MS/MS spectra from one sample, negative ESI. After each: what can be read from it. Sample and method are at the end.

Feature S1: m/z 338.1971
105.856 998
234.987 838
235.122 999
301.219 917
Tentative composition C18H28NO5-. This scan alone may not settle the call. Much of the strong signal is not assigned to this ion. Retention 16.9 min. CE 25.

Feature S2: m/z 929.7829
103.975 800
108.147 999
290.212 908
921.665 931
Tentative composition C58H105O8-. Much of the strong signal is not assigned to this ion. Retention 16.9 min. CE 25.

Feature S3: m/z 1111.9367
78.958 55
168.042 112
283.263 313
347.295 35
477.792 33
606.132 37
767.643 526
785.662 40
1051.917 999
Tentative composition C65H128N2O9P-. Retention 16.8 min. CE 25.
Structure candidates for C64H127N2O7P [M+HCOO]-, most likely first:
- 25% CCCCCCCCCCCCC=CC(OC(=O)CCCCCCCCCCCCCCCCC)C(COP(=O)([O-])OCC[N+](C)(C)C)NC(=O)CCCCCCCCCCCCCCCCCCCCCCC
- 75% something else
Peak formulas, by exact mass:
- 168.042 = C4H11NO4P-
- 283.263 = C18H35O2-
- 767.643 = C45H88N2O5P-
- 1051.917 = C63H124N2O7P-

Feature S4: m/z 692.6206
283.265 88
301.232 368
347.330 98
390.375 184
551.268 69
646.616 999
The ion is C43H82NO5-. Retention 16.7 min. CE 25.

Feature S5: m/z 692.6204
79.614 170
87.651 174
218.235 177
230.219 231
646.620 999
Tentative composition C43H82NO5-. Retention 16.9 min. CE 25.

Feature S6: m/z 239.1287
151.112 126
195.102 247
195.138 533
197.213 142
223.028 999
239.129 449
Mass differences fit CO2 to 195.138. No formula scored well. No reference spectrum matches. The spectrum may be mixed. Retention 16.8 min. CE 25.

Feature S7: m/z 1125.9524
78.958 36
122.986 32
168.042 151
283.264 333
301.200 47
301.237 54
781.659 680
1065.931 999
[M+HCOO]- of C65H129N2O7P; a weak lead is CCCCCCCCCCCCCC=CC(OC(=O)CCCCCCCCCCCCCCCCC)C(COP(=O)([O-])OCC[N+](C)(C)C)NC(=O)CCCCCCCCCCCCCCCCCCCCCCC or something close to it. Retention 16.9 min. CE 25.
Structure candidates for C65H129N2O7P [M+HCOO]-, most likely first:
- 16% CCCCCCCCCCCCCC=CC(OC(=O)CCCCCCCCCCCCCCCCC)C(COP(=O)([O-])OCC[N+](C)(C)C)NC(=O)CCCCCCCCCCCCCCCCCCCCCCC
- 7% CCCCCCCCCCCC=CC(OC(=O)CCCCCCCCCCCCCCCCC)C(COP(=O)([O-])OCC[N+](C)(C)C)NC(=O)CCCCCCCCCCCCCCCCCCCCCCCCC
- 77% something else
Peak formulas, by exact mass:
- 168.042 = C4H11NO4P-
- 283.264 = C18H35O2-
- 781.659 = C46H90N2O5P-
- 1065.931 = C64H126N2O7P-

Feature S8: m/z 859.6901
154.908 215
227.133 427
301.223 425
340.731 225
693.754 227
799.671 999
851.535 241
The ion is C48H96N2O8P-. This scan alone may not settle the call. Retention 16.8 min. CE 25.

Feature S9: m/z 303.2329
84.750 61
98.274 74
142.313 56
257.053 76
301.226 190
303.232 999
The ion is C20H31O2-. May be an in-source fragment. Retention 16.8 min. CE 25.

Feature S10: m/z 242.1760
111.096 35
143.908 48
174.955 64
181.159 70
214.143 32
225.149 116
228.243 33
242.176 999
Tentative composition C13H24NO3-. This scan alone may not settle the call. Retention 16.9 min. CE 25.

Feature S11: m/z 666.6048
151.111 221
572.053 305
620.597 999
Tentative composition C41H80NO5-. Class: Sphingolipids. Retention 16.8 min. CE 25.
Peak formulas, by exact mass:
- 620.597 = C40H78NO3-

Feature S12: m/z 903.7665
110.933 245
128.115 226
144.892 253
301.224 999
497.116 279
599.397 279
Tentative composition C56H103O8-. Much of the strong signal is not assigned to this ion. Retention 16.9 min. CE 25.

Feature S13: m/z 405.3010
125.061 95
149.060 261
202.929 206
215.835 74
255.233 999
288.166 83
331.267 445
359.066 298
The ion is C25H41O4-. This scan alone may not settle the call. The spectrum may be mixed. Retention 16.9 min. CE 25.
Peak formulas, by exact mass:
- 125.061 = C7H9O2-
- 149.060 = C9H9O2-
- 255.233 = C16H31O2-

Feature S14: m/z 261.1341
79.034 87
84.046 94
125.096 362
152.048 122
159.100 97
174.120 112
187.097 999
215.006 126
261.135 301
Tentative composition C12H21O6-. This scan alone may not settle the call. The spectrum may be mixed. Retention 16.9 min. CE 25.
Peak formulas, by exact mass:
- 125.096 = C8H13O-
- 187.097 = C9H15O4-
- 261.135 = C12H21O6- (precursor)

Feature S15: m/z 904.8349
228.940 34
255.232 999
Tentative composition C57H110NO6-. Retention 16.8 min. CE 25.
Peak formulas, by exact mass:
- 255.232 = C16H31O2-

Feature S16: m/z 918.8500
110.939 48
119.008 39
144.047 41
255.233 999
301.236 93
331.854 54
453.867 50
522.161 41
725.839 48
Tentative composition C58H112NO6-. Class: Fatty Acyls. Retention 16.9 min. CE 25.
Peak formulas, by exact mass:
- 255.233 = C16H31O2-

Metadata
Instrument: Thermo Q Exactive Plus Orbitrap
This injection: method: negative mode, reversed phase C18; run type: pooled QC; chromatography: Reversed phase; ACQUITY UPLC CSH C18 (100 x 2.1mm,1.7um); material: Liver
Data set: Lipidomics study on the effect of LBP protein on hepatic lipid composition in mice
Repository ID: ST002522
